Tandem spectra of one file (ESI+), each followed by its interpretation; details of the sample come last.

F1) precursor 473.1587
107.083 7
121.030 9
148.996 9
175.038 9 C10H7O3+
191.032 10
203.037 10
203.066 7
229.086 20 C14H13O3+
230.089 7
231.101 7 C14H15O3+
239.067 7
245.081 100 C14H13O4+
246.086 9
452.242 8
470.329 7
471.223 10
471.275 22
473.160 41 C28H25O7+ precursor
Tentative composition C28H25O7+. This scan alone may not settle the call. Elutes at 8.4 min.

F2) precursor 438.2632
119.086 7 C9H11+
121.028 100 C7H5O2+
122.032 7
123.117 4
150.054 8 C8H8NO2+
161.133 55 C12H17+
162.137 7
166.049 19 C8H8NO3+
189.094 11
190.158 4 C13H20N+
206.153 15 C13H20NO+
313.271 11
328.195 3
353.198 4
370.200 21 C22H28NO4+ loss of C5H8
371.202 5
396.257 10
438.264 55 C27H36NO4+ precursor
Tentative composition C27H36NO4+. This scan alone may not settle the call. Elutes at 8.5 min.

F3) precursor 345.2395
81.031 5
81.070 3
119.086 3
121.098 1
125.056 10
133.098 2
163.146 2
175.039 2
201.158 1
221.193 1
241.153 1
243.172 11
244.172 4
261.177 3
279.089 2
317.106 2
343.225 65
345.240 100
The ion is C20H34NaO3+. Elutes at 8.5 min.

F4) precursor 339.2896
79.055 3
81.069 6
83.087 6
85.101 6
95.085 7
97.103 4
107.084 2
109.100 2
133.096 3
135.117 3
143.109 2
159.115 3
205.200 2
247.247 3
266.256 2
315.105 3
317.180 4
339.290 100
The ion is C21H39O3+. Elutes at 8.8 min.

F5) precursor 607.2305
189.053 5
338.104 3
340.120 2
345.242 5
346.244 2
347.256 4
349.140 18 C20H22NaO4+
350.151 4
365.137 90
366.139 25
367.147 2
505.161 8 C30H26NaO6+
506.169 4
607.230 100 C35H36NaO8+ precursor
Tentative composition C35H36NaO8+. Elutes at 8.4 min.

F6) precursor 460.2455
107.088 6
109.099 3
121.030 6
133.102 4 C10H13+
143.107 6 C8H15O2+
159.116 4 C12H15+
161.133 6 C12H17+
163.148 8 C12H19+
183.081 4 C13H11O+
229.085 8
230.089 3
337.272 4
359.236 13 C26H31O+
360.240 5
392.184 13 C22H27NNaO4+ loss of C5H8
441.373 8
442.374 4
460.247 100 C27H35NNaO4+ precursor
Tentative composition C27H35NNaO4+. Another ion of the same compound would help confirm this. Elutes at 8.5 min.

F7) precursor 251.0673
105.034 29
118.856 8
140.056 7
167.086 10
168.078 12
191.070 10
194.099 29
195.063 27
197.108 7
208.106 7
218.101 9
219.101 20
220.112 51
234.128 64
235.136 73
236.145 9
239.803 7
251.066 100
Tentative composition C14H12NaO3+. This scan alone may not settle the call. Elutes at 8.5 min.

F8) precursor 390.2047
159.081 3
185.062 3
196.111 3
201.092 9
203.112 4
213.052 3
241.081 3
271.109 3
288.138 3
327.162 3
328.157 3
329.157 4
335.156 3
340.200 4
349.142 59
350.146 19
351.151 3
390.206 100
The ion is C23H29NNaO3+. Another ion of the same compound would help confirm this. Elutes at 8.4 min.

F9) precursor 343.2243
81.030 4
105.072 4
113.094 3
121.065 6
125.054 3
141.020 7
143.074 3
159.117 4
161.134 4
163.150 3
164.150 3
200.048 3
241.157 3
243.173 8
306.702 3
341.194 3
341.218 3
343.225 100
Tentative composition C20H32NaO3+. Elutes at 8.5 min.

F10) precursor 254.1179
105.033 100 C7H5O+
106.036 11
155.135 2
223.078 2
254.120 38 C16H16NO2+ precursor
Tentative composition C16H16NO2+. This scan alone may not settle the call. Elutes at 8.5 min.

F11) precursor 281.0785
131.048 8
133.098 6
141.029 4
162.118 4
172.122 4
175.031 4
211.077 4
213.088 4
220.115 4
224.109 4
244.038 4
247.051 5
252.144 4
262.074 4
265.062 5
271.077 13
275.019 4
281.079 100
Tentative composition C15H14NaO4+. Elutes at 8.3 min.

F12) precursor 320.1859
85.066 16 C5H9O+
86.068 2
134.060 100 C8H8NO+
135.062 7
169.123 17 C10H17O2+
170.122 2
218.117 42 C13H16NO2+
219.121 7
259.096 4
281.077 5
299.091 3
C18H26NO4+; most likely C18H25NO4 as [M+H]+. No structure assigned. This scan alone may not settle the call. Elutes at 8.5 min.

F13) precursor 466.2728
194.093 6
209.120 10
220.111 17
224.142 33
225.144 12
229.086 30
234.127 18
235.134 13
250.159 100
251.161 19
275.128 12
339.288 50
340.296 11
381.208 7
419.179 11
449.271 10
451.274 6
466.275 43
Formula candidates: C24H40N3O4S+ (85% of fragment height). Elutes at 8.7 min.

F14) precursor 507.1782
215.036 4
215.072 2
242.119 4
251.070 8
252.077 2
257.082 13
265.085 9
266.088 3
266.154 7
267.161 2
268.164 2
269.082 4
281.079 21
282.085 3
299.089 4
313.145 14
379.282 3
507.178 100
Tentative composition C30H28NaO6+. This scan alone may not settle the call. Elutes at 8.3 min.

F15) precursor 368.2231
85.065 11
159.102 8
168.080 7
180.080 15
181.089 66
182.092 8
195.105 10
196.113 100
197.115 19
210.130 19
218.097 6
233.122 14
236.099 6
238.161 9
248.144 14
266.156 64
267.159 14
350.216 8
Low-mass fragments fit 159.102 C8H15O3+, 85.065 C5H9O+. Elutes at 8.4 min.

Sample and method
Organism or sample type: Citrus sinensis
MS platform: maXis 4G
Preparation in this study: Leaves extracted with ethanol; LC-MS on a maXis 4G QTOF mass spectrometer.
Extract: ethanol
Material: leaf
Method: maXis 4G LC-MS
Study: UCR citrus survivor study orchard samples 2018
